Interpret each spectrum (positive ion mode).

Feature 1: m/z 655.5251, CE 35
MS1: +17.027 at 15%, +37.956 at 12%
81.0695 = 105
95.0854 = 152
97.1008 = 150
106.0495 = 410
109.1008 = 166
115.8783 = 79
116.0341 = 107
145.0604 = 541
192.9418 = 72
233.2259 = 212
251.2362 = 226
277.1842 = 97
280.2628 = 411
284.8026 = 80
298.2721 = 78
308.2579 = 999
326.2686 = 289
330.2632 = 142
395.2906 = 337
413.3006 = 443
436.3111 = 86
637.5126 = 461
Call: Precursor loses H2O to 637.5126. Fragments with one fitting formula: 145.0604 C5H9N2O3+, 116.0341 C4H6NO3+, 109.1008 C8H13+, 106.0495 C3H8NO3+, 97.1008 C7H13+, 95.0854 C7H11+, 81.0695 C6H9+. Retention time: 379 s.

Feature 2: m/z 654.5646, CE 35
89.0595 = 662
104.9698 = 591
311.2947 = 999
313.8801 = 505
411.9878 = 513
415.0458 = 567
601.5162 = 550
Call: Ion formula probably C39H76NO6+. This scan alone may not settle the call. Retention time: 383 s.

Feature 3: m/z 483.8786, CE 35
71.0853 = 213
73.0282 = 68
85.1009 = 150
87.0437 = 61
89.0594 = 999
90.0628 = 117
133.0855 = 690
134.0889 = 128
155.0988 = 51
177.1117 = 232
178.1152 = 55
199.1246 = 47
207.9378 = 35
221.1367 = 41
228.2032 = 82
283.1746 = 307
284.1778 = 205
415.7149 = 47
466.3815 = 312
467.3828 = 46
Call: Fragments with one fitting formula: 89.0594 C4H9O2+, 87.0437 C4H7O2+, 85.1009 C6H13+, 73.0282 C3H5O2+, 71.0853 C5H11+. Often a marker: 89.0594 (polyethylene glycol unit); isomers are possible. The spectrum may be mixed. Retention time: 384 s.

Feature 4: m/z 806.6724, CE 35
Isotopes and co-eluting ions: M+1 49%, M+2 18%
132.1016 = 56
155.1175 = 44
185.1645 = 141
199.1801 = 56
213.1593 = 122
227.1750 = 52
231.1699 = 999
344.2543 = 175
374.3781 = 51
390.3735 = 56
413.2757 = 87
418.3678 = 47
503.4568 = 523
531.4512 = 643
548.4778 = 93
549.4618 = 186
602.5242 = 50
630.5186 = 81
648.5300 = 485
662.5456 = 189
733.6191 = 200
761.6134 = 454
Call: Precursor loses C2H7N to 761.6134. Fragments with one fitting formula: 132.1016 C6H14NO2+. Retention time: 380 s.

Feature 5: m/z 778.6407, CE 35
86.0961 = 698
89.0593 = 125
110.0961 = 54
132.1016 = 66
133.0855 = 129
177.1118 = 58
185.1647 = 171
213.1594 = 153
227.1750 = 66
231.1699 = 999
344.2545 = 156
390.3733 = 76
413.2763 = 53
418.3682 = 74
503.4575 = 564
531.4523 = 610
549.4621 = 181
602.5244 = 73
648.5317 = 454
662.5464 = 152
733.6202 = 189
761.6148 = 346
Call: Ion formula probably C44H84N5O6+. Estimated probability 0.78. The spectrum may be mixed. Retention time: 381 s.
Peak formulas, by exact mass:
- 86.0961 C5H12N+
- 110.0961 C7H12N+
- 132.1016 C6H14NO2+
- 185.1647 C10H21N2O+
- 213.1594 C11H21N2O2+
- 227.1750 C12H23N2O2+
- 231.1699 C11H23N2O3+
- 418.3682 C27H48NO2+
- 531.4523 C33H59N2O3+
- 549.4621 C33H61N2O4+
- 602.5244 C37H68N3O3+ (loss of C7H16N2O3)
- 733.6202 C43H81N4O5+ (loss of CH3NO)
- 761.6148 C44H81N4O6+ (loss of NH3)

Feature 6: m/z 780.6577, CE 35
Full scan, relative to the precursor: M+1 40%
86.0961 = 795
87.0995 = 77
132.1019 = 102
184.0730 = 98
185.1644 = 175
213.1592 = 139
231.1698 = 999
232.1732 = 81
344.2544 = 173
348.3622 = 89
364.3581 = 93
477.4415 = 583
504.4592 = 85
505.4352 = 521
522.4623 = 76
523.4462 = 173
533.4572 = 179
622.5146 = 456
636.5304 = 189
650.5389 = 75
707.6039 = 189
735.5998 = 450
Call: Precursor loses C2H7N to 735.5998. Fragments with one fitting formula: 132.1019 C6H14NO2+, 86.0961 C5H12N+. Retention time: 381 s.

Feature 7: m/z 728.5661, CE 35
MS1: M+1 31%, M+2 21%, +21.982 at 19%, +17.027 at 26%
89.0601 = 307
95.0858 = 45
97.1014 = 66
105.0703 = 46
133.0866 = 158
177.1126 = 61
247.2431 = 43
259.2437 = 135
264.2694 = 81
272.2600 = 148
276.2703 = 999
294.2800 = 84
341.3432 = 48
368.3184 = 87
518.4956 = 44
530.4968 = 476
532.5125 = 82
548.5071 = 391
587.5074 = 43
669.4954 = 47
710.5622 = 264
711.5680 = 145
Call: Ion formula C41H78NO9+; adduct and structure open. Retention time: 384 s.

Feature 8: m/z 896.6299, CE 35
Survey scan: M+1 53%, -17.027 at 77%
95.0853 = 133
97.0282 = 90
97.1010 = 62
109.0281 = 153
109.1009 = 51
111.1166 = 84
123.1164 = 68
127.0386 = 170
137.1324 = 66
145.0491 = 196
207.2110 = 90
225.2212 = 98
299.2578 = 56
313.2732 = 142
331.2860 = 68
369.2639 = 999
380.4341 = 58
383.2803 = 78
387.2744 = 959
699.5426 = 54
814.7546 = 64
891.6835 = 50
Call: Ion formula probably C46H90NO15+. Estimated probability 0.88. Retention time: 379 s.
Peak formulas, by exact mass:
- 95.0853 C7H11+
- 97.0282 C5H5O2+
- 97.1010 C7H13+
- 109.0281 C6H5O2+
- 109.1009 C8H13+
- 111.1166 C8H15+
- 123.1164 C9H15+
- 127.0386 C6H7O3+
- 137.1324 C10H17+
- 145.0491 C6H9O4+
- 207.2110 C15H27+
- 225.2212 C15H29O+
- 299.2578 C18H35O3+
- 313.2732 C19H37O3+
- 369.2639 C24H35NO2+•
- 387.2744 C24H37NO3+•

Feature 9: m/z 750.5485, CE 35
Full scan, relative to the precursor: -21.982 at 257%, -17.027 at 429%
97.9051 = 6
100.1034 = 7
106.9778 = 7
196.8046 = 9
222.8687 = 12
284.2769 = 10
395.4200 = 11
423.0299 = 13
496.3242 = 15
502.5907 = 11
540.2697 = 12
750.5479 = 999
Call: Ion formula C41H77NNaO9+; adduct and structure open. This ion alone may not settle the call. Retention time: 378 s.

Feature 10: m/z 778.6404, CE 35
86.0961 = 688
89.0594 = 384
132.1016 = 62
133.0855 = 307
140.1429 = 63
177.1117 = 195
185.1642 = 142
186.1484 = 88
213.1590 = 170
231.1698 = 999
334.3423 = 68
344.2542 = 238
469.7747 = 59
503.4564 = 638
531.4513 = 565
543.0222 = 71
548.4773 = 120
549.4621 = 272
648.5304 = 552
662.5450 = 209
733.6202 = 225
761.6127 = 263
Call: Ion formula probably C44H84N5O6+. Estimated probability 0.78. The spectrum may be mixed. Retention time: 385 s.
Peak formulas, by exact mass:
- 86.0961 C5H12N+
- 132.1016 C6H14NO2+
- 140.1429 C9H18N+
- 185.1642 C10H21N2O+
- 186.1484 C10H20NO2+
- 213.1590 C11H21N2O2+
- 231.1698 C11H23N2O3+
- 344.2542 C17H34N3O4+
- 503.4564 C32H59N2O2+
- 531.4513 C33H59N2O3+
- 548.4773 C33H62N3O3+
- 549.4621 C33H61N2O4+
- 662.5450 C39H72N3O5+ (loss of C5H12N2O)
- 733.6202 C43H81N4O5+ (loss of CH3NO)
- 761.6127 C44H81N4O6+ (loss of NH3)

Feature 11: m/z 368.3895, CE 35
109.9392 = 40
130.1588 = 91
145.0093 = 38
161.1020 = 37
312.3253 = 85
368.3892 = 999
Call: Ion C24H50NO+, likely [M+H]+ of C24H49NO; structure open. Class: Fatty Acyls. This scan alone may not settle the call. Estimated probability 0.87. Retention time: 380 s.
Peak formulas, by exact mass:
- 130.1588 C8H20N+
- 312.3253 C20H42NO+ (loss of C4H8)
- 368.3892 C24H50NO+ (precursor)
Candidates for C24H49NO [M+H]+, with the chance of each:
- 0.41 N,N-dibutylhexadecanamide, CCCCCCCCCCCCCCCC(=O)N(CCCC)CCCC
- 0.59 other

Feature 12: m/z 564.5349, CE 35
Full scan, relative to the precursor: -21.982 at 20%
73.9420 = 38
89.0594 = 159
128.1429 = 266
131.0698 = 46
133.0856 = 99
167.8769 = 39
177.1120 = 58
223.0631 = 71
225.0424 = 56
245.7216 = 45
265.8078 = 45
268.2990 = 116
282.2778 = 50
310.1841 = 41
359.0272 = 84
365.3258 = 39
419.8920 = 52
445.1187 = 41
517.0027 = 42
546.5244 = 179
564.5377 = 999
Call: Precursor loses H2O to 546.5244. Fragments with one fitting formula: 131.0698 C6H11O3+, 128.1429 C8H18N+, 89.0594 C4H9O2+. Often a marker: 89.0594 (polyethylene glycol unit); isomers are possible. Retention time: 382 s.

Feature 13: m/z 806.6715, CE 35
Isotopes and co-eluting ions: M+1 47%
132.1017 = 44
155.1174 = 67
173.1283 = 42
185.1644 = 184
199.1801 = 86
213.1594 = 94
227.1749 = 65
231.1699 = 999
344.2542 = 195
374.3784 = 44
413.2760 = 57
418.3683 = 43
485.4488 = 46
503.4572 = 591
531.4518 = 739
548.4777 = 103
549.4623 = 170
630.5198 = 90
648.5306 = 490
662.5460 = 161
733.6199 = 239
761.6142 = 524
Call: Precursor loses C2H7N to 761.6142. Fragments with one fitting formula: 155.1174 C8H15N2O+. Retention time: 383 s.

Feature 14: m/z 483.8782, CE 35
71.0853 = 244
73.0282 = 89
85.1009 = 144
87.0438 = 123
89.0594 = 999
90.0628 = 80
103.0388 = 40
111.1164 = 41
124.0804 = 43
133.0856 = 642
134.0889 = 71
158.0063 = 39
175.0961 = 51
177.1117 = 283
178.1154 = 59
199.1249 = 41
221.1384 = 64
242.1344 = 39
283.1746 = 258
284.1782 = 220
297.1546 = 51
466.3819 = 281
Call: Fragments with one fitting formula: 89.0594 C4H9O2+, 87.0438 C4H7O2+, 85.1009 C6H13+, 73.0282 C3H5O2+, 71.0853 C5H11+. Often a marker: 89.0594 (polyethylene glycol unit); isomers are possible. The spectrum may be mixed. Retention time: 377 s.

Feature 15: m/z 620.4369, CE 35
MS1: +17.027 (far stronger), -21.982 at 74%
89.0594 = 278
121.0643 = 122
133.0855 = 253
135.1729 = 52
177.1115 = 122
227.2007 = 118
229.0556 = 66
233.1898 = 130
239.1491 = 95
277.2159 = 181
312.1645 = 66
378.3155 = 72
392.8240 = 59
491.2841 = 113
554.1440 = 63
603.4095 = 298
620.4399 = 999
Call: Precursor loses NH3 to 603.4095. Fragments with one fitting formula: 121.0643 C8H9O+, 89.0594 C4H9O2+. Often a marker: 89.0594 (polyethylene glycol unit); isomers are possible. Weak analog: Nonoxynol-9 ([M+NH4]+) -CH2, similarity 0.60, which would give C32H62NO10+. Retention time: 378 s.

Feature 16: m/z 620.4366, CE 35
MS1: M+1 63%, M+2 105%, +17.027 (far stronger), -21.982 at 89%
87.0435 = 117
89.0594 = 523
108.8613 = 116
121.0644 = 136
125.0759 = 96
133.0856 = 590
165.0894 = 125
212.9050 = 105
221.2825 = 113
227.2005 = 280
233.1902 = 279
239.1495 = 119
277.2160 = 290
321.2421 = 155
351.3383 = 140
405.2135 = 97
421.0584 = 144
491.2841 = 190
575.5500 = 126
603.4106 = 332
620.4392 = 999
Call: Precursor loses NH3 to 603.4106. Fragments with one fitting formula: 121.0644 C8H9O+, 89.0594 C4H9O2+, 87.0435 C4H7O2+. Often a marker: 89.0594 (polyethylene glycol unit); isomers are possible. Retention time: 385 s.

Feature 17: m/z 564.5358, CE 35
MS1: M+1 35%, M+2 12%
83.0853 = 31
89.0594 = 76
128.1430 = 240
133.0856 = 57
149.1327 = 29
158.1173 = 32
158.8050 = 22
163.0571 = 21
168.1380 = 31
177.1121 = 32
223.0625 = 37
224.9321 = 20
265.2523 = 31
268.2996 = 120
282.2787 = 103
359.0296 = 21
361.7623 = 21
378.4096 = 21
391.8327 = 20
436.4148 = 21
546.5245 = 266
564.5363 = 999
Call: Ion formula probably C36H70NO3+. Estimated probability 0.76. Retention time: 378 s.
Peak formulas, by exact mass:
- 83.0853 C6H11+
- 128.1430 C8H18N+
- 149.1327 C11H17+
- 158.1173 C8H16NO2+
- 168.1380 C10H18NO+
- 265.2523 C18H33O+
- 268.2996 C18H38N+
- 282.2787 C18H36NO+
- 378.4096 C26H52N+ (loss of C10H18O3)
- 436.4148 C28H54NO2+ (loss of C8H16O)
- 546.5245 C36H68NO2+ (loss of H2O)
- 564.5363 C36H70NO3+ (precursor)
Candidates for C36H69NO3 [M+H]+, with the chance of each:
- 0.13 CCCCCCCCC=CCCCCCCCCNC(=O)CCCCCCCCCCCCCCCCC(=O)O (in silico)
- 0.03 2-[2-(octadecylamino)-2-oxoethyl]hexadec-3-enoic acid, CCCCCCCCCCCCC=CC(CC(=O)NCCCCCCCCCCCCCCCCCC)C(=O)O
- 0.03 CCCCCCCCC=CCCCCCCCC(=O)NCCCCCCCCCCCCCCCCCC(=O)O (in silico)
- 0.81 other

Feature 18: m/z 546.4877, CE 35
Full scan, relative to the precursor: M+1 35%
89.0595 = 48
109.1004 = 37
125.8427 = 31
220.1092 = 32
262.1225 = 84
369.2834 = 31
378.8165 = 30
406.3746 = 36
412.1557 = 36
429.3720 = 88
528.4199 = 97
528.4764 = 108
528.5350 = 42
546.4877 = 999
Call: Ion formula probably C35H64NO3+. This scan alone may not settle the call. Retention time: 384 s.

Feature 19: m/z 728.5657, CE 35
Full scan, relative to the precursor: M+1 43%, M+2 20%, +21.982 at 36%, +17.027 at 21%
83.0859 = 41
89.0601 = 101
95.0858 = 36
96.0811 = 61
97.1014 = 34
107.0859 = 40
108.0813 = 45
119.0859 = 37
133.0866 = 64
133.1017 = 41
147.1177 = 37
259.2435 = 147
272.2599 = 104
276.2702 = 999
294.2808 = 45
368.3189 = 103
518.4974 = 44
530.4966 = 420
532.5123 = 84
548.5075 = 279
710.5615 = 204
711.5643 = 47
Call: Ion formula C41H78NO9+; adduct and structure open. Retention time: 377 s.

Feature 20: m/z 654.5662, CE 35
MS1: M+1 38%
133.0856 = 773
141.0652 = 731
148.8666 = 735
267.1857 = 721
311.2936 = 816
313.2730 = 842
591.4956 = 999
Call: Ion C39H76NO6+, likely [M+NH4]+ of C39H72O6; structure open. This scan alone may not settle the call. Estimated probability 0.92. Retention time: 379 s.
Peak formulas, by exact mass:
- 311.2936 C20H39O2+
- 313.2730 C19H37O3+
- 591.4956 C37H67O5+ (loss of C2H9NO)

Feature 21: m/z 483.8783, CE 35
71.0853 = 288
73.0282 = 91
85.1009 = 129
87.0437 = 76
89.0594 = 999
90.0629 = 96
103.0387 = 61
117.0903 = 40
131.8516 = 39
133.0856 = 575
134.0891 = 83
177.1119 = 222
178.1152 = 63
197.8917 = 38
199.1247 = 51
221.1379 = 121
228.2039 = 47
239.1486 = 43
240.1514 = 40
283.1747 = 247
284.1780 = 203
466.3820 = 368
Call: Fragments with one fitting formula: 103.0387 C4H7O3+, 89.0594 C4H9O2+, 87.0437 C4H7O2+, 85.1009 C6H13+, 73.0282 C3H5O2+, 71.0853 C5H11+. Often a marker: 89.0594 (polyethylene glycol unit); isomers are possible. The spectrum may be mixed. Retention time: 381 s.

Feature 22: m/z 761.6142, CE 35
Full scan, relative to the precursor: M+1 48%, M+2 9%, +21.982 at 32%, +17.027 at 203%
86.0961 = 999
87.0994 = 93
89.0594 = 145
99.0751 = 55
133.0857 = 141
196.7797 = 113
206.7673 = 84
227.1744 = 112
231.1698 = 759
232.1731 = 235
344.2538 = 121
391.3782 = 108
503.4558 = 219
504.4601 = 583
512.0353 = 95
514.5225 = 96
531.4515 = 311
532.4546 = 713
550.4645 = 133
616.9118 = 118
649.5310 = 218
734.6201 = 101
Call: Ion formula probably C44H81N4O6+. This ion alone may not settle the call. Estimated probability 0.76. Retention time: 377 s.
Peak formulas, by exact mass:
- 86.0961 C5H12N+
- 227.1744 C12H23N2O2+
- 231.1698 C11H23N2O3+
- 344.2538 C17H34N3O4+
- 391.3782 C24H47N4+
- 503.4558 C32H59N2O2+
- 504.4601 C29H62NO5+
- 531.4515 C33H59N2O3+
- 532.4546 C30H62NO6+

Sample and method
Organism: Homo sapiens
Acquired on: Obitrap ID-X Tribrid
Sample: time: 219 days post-mortem; method: reversed-phase C18, positive ESI, lipidomics; clinical group: deceased body donor; decomposition stage: Skeletonised; material: tibial bone
Dataset: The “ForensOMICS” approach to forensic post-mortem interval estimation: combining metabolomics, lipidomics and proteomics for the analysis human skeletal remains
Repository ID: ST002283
